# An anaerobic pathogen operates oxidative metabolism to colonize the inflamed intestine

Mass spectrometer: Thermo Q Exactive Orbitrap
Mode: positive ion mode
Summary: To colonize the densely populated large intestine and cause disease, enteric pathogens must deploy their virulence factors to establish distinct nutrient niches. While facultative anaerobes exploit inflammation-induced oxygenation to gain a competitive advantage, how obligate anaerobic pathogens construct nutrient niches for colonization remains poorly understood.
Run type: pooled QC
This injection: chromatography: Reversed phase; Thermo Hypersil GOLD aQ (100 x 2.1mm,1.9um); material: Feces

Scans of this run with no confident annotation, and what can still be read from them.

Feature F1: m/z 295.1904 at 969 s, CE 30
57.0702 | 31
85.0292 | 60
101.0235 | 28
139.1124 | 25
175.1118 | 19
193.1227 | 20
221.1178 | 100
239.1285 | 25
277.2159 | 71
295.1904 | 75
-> Ion C17H27O4+, likely [M+H]+ of C17H26O4; structure open.
Peaks:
m/z 295.1904 precursor
m/z 239.1285 C13H19O4+ loss of C4H8
m/z 221.1178 C13H17O3+ loss of C4H10O
m/z 193.1227 C12H17O2+
m/z 175.1118 C12H15O+
m/z 139.1124 C9H15O+
m/z 101.0235 C4H5O3+
m/z 85.0292 C4H5O2+
m/z 57.0702 C4H9+

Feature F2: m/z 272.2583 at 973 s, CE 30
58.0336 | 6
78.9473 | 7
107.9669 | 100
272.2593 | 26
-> Tentative composition C16H34NO2+. Some main peaks are unassigned, so the spectrum may be mixed. The spectrum may be mixed.

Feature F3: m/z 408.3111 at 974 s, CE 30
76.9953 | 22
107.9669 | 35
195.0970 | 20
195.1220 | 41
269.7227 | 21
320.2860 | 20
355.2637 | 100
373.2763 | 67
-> [M+NH4]+ of C24H38O4; best candidate, uncertain: 3a,7k-chenodeoxy-cholic-acid, CC(CCC(=O)O)C1CCC2C3C(=O)CC4CC(O)CCC4(C)C3CCC12C.

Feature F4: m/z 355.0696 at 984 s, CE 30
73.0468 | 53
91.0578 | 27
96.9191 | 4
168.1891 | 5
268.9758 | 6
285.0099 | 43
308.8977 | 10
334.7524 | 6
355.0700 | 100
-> Reads as siloxane background ion.

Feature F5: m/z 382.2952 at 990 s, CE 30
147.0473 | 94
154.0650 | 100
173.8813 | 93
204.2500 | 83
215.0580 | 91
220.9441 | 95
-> Tentative composition C22H40NO4+. Some main peaks are unassigned, so the spectrum may be mixed.

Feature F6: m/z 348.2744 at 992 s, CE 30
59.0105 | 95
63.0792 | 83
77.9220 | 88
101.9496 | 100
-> Tentative composition C18H38NO5+. This ion alone may not settle the call. Some main peaks are unassigned, so the spectrum may be mixed.

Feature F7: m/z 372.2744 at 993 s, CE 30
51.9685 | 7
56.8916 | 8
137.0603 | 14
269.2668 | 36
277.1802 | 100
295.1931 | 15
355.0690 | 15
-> Tentative composition C20H38NO5+. A better scan would help confirm this.
Peaks:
m/z 277.1802 C17H25O3+ loss of C3H13NO2
m/z 137.0603 C8H9O2+

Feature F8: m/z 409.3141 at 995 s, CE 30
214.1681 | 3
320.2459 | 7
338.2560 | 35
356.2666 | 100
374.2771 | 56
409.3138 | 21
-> Ion formula C24H42NO4+; adduct and structure open. The selected precursor is its M+1 isotope peak.

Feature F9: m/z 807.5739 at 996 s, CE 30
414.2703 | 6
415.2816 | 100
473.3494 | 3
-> Tentative composition C48H80NaO8+.
Peaks:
m/z 415.2816 C24H40NaO4+

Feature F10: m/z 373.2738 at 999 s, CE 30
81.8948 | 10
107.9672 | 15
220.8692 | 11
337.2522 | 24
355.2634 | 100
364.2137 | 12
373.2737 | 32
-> Tentative composition C24H37O3+. Class: Steroids and steroid derivatives. Possibly formed in the source.
Peaks:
m/z 373.2737 precursor
m/z 355.2634 C24H35O2+ loss of H2O
m/z 337.2522 C24H33O+ loss of 2 H2O

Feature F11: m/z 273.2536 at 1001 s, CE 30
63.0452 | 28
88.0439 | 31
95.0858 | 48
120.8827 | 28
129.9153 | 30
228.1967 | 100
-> Tentative composition C15H33N2O2+.
Peaks:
m/z 228.1967 C13H26NO2+ loss of C2H7N
m/z 95.0858 C7H11+

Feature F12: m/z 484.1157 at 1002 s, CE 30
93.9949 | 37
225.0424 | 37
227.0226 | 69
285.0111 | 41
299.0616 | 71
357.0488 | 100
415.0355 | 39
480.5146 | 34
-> Reads as siloxane background ion. A better scan would help confirm this.

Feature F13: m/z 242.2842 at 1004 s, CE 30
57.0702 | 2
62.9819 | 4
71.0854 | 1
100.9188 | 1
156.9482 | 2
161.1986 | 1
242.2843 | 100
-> Ion formula C16H36N+; adduct and structure open.

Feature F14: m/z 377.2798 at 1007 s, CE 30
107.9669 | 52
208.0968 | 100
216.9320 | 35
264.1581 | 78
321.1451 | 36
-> Tentative composition C22H37N2O3+.

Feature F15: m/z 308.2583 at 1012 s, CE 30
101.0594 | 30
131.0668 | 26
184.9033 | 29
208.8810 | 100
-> Tentative composition C19H34NO2+. Some main peaks are unassigned, so the spectrum may be mixed.

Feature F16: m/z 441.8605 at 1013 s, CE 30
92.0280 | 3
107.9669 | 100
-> Reads as inorganic or metal-containing ion.

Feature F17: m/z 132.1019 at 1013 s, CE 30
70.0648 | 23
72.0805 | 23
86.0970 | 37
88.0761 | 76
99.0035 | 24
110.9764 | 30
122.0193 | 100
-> Ion formula C6H14NO2+; adduct and structure open.
Peaks:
m/z 88.0761 C4H10NO+ loss of C2H4O
m/z 86.0970 C5H12N+ loss of CH2O2
m/z 72.0805 C4H10N+ loss of C2H4O2
m/z 70.0648 C4H8N+ loss of C2H6O2

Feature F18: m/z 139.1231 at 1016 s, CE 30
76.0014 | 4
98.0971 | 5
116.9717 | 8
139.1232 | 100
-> Tentative composition C8H15N2+.

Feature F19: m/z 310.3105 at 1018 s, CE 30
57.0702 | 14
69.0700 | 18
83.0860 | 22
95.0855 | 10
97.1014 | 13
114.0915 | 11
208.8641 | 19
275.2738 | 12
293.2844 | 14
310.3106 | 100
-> Likely the lipid FA 20:1 amide (C20H39NO, [M+H]+).
Peaks:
m/z 310.3106 precursor
m/z 293.2844 C20H37O+ loss of NH3
m/z 275.2738 C20H35+ loss of H2O + NH3
m/z 114.0915 C6H12NO+
m/z 97.1014 C7H13+
m/z 95.0855 C7H11+
m/z 83.0860 C6H11+
m/z 69.0700 C5H9+
m/z 57.0702 C4H9+

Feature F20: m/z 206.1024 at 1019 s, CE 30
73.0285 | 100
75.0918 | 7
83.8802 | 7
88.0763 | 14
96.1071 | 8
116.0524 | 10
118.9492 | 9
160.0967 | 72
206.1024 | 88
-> Ion C8H16NO5+, likely [M+H]+ of C8H15NO5; structure open. Class: Carboxylic acids and derivatives.
Peaks:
m/z 206.1024 precursor
m/z 160.0967 C7H14NO3+ loss of CH2O2
m/z 88.0763 C4H10NO+
m/z 73.0285 C3H5O2+
Chance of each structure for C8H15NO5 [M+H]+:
O=COCCN(CCO)CCOC=O (in silico), p=0.12
none of these, p=0.88

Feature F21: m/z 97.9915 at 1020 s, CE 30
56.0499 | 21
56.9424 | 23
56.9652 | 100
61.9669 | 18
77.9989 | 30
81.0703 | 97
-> Unknown. The spectrum may be mixed.

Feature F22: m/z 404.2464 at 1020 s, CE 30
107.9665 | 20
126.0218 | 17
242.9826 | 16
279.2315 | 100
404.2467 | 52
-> Tentatively the lipid FA 18:2;O amide of taurine (C20H37NO5S, [M+H]+).
Peaks:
m/z 404.2467 precursor
m/z 279.2315 C18H31O2+
m/z 126.0218 C2H8NO3S+

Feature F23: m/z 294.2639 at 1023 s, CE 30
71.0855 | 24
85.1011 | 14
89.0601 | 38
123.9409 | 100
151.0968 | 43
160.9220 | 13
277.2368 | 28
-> Fragments with one fitting formula: 151.0968 C6H15O4+, 89.0601 C4H9O2+, 85.1011 C6H13+, 71.0855 C5H11+. The spectrum may be mixed.

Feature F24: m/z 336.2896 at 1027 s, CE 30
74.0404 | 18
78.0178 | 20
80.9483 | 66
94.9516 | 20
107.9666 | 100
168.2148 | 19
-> Tentative composition C21H38NO2+. Some main peaks are unassigned, so the spectrum may be mixed.

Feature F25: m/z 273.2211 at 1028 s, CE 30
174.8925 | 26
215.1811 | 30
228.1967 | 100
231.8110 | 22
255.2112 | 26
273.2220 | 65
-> Tentative composition C19H29O+. The spectrum may be mixed.

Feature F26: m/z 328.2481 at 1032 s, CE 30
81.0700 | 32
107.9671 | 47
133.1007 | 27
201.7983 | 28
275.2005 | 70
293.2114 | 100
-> Tentative composition C18H34NO4+.
Peaks:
m/z 293.2114 C18H29O3+ loss of H2O + NH3
m/z 275.2005 C18H27O2+ loss of 2 H2O + NH3
m/z 133.1007 C10H13+
m/z 81.0700 C6H9+

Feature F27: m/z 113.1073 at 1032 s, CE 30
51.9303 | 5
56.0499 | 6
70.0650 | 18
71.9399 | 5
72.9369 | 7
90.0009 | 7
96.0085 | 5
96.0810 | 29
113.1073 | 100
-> Ion C6H13N2+, likely [M+H]+ of C6H12N2; structure open.
Peaks:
m/z 113.1073 precursor
m/z 96.0810 C6H10N+ loss of NH3
m/z 70.0650 C4H8N+ loss of C2H5N
m/z 56.0499 C3H6N+ loss of C3H7N

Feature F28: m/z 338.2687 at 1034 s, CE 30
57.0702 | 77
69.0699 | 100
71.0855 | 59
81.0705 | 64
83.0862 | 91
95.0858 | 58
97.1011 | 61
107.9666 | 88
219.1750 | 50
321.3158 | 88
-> Tentative composition C20H36NO3+. The call may need more than this one scan. The spectrum may be mixed.
Peaks:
m/z 219.1750 C15H23O+
m/z 97.1011 C7H13+
m/z 95.0858 C7H11+
m/z 83.0862 C6H11+
m/z 81.0705 C6H9+
m/z 71.0855 C5H11+
m/z 69.0699 C5H9+
m/z 57.0702 C4H9+

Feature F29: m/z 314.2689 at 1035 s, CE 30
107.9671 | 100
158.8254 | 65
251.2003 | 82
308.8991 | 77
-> Tentative composition C18H36NO3+. Some main peaks are unassigned, so the spectrum may be mixed.

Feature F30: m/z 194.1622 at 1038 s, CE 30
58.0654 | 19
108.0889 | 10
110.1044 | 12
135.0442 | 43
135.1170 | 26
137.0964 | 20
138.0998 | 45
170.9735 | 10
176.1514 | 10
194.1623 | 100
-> Ion formula C13H21O+; adduct and structure open. The selected precursor is its M+1 isotope peak.

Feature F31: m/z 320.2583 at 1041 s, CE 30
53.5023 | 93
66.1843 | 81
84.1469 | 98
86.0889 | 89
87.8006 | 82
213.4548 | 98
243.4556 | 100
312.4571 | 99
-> Tentative composition C20H34NO2+. This ion alone may not settle the call. Some main peaks are unassigned, so the spectrum may be mixed.

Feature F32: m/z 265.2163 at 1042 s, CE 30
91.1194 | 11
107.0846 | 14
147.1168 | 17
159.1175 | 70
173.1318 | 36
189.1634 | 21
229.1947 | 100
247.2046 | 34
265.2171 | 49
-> Mass differences fit 2 H2O to 229.1947. Fragments with one fitting formula: 147.1168 C11H15+.

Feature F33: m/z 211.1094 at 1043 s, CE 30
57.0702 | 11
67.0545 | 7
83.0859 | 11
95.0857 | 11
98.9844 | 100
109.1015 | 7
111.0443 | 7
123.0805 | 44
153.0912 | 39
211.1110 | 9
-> Tentative composition C8H20O4P+. The spectrum may be mixed.
Peaks:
m/z 211.1110 precursor
m/z 123.0805 C8H11O+ loss of H9O3P
m/z 109.1015 C8H13+
m/z 98.9844 H4O4P+
m/z 95.0857 C7H11+
m/z 83.0859 C6H11+
m/z 67.0545 C5H7+
m/z 57.0702 C4H9+

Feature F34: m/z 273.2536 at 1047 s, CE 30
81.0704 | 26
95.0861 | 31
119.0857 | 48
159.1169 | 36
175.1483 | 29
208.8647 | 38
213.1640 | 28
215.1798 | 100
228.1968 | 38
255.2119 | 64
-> Mass differences fit C2H7N to 228.1968.
